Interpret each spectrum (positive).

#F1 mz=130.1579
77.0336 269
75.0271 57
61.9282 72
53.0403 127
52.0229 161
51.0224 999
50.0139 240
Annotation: The ion is C8H20N+. This scan alone may not settle the call. Retention time: 1.0 min.

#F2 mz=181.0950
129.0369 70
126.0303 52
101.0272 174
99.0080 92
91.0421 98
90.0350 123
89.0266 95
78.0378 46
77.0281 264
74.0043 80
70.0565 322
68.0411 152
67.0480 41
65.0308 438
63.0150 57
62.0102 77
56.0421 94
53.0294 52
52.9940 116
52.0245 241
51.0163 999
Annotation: Ion formula probably C9H13N2O2+. Another ion of the same compound would help confirm this. Much of the strong signal is not assigned to this ion. Retention time: 1.0 min.

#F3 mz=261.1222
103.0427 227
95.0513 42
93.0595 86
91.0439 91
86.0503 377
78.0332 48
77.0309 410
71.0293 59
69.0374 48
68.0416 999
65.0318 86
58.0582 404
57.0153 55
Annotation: Ion formula probably C14H17N2O3+. This scan alone may not settle the call. Much of the strong signal is not assigned to this ion. Retention time: 1.0 min.

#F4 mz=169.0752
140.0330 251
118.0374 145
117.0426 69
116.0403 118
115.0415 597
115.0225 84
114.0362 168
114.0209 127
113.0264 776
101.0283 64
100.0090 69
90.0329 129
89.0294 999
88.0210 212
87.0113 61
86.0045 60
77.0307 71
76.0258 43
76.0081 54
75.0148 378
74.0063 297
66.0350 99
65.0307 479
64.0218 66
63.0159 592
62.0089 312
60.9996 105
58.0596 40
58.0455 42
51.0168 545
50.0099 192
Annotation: The ion is C11H9N2+. This scan alone may not settle the call. Much of the strong signal is not assigned to this ion. Retention time: 1.0 min.

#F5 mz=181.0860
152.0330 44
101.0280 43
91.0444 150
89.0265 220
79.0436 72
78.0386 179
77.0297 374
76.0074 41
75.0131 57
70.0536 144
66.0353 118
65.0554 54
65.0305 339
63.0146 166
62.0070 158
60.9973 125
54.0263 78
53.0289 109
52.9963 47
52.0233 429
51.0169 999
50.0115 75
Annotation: Ion formula probably C10H13O3+. Much of the strong signal is not assigned to this ion. Retention time: 1.1 min.

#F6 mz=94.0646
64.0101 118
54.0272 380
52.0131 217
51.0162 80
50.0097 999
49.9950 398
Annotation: Ion formula probably C6H8N+. Much of the strong signal is not assigned to this ion. Retention time: 1.1 min.

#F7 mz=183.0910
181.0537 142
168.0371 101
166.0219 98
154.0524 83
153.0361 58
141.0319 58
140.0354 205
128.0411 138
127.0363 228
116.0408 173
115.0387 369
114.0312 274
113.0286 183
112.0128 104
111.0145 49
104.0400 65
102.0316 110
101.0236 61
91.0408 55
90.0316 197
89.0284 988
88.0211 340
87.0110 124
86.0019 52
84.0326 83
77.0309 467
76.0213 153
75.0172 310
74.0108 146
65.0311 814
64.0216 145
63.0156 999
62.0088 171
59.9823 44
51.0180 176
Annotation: Ion formula probably C12H11N2+. This scan alone may not settle the call. Much of the strong signal is not assigned to this ion. Retention time: 1.1 min.

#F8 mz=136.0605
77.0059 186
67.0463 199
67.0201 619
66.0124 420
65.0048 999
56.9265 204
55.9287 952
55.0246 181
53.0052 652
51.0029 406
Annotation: Ion formula probably C5H6N5+. Much of the strong signal is not assigned to this ion. Retention time: 1.1 min.

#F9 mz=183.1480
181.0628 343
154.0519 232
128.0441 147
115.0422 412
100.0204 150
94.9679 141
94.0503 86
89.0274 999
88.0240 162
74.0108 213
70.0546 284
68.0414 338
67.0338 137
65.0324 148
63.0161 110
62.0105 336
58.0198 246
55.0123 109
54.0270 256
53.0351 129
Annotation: Ion formula probably C10H19N2O+. This scan alone may not settle the call. Much of the strong signal is not assigned to this ion. Retention time: 1.2 min.

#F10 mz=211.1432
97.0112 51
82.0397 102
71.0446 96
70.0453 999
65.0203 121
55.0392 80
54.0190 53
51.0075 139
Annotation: Ion formula probably C11H19N2O2+. This scan alone may not settle the call. Much of the strong signal is not assigned to this ion. Retention time: 1.2 min.

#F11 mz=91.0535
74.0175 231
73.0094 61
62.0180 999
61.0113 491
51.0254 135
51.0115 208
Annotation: Ion formula probably C7H7+. This scan alone may not settle the call. Much of the strong signal is not assigned to this ion. Retention time: 1.3 min.

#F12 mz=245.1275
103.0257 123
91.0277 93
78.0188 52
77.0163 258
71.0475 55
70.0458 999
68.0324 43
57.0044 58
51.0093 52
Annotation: Ion formula probably C14H17N2O2+. This scan alone may not settle the call. Much of the strong signal is not assigned to this ion. Retention time: 1.3 min.

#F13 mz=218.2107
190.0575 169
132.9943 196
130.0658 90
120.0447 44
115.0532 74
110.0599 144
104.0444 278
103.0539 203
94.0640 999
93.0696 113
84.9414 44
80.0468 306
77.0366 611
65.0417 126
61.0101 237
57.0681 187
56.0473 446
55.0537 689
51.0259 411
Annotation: Ion formula probably C12H28NO2+. This scan alone may not settle the call. Much of the strong signal is not assigned to this ion. Retention time: 1.3 min.

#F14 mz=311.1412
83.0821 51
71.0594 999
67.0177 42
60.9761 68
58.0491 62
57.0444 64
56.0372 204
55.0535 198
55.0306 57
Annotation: Ion formula probably C18H19N2O3+. This scan alone may not settle the call. Retention time: 1.3 min.
Peaks:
  55.0535 = C4H7+
  57.0444 = C2H5N2+
  67.0177 = C4H3O+
  71.0594 = C3H7N2+
Structure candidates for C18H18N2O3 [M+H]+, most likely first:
  cyclo(L-Tyr-Phe), O=C1NC(Cc2ccc(O)cc2)C(=O)NC1Cc1ccccc1 18%
  something else 82%

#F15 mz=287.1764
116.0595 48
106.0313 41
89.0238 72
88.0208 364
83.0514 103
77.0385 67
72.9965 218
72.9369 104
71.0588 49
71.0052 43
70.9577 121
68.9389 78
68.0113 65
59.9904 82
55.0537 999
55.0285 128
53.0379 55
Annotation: Small ions: 77.0385 C6H5+, 68.0113 C3H2NO+, 55.0537 C4H7+, 55.0285 C2H3N2+. Retention time: 1.3 min.

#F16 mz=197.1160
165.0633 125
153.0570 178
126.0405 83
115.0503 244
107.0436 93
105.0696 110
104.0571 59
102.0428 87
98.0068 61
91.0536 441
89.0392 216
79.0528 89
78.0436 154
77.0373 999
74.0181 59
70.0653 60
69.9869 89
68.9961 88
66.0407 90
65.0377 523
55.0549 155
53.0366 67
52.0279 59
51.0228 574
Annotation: Ion C11H17O3+, likely [M+H]+ of C11H16O3; structure open. Retention time: 1.4 min.
Peaks:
  51.0228 = C4H3+
  55.0549 = C4H7+
  65.0377 = C5H5+
  68.9961 = C3HO2+
  77.0373 = C6H5+
  79.0528 = C6H7+
  89.0392 = C7H5+
  91.0536 = C7H7+
  105.0696 = C8H9+ (C3H8O3 lost)

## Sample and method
Species: Antarctic bacteria
Acquired on: Agilent QTOF
Study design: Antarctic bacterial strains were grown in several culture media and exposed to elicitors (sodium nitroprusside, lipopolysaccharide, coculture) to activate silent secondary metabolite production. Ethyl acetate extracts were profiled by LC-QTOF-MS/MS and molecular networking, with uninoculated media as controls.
Medium: CGA
Title: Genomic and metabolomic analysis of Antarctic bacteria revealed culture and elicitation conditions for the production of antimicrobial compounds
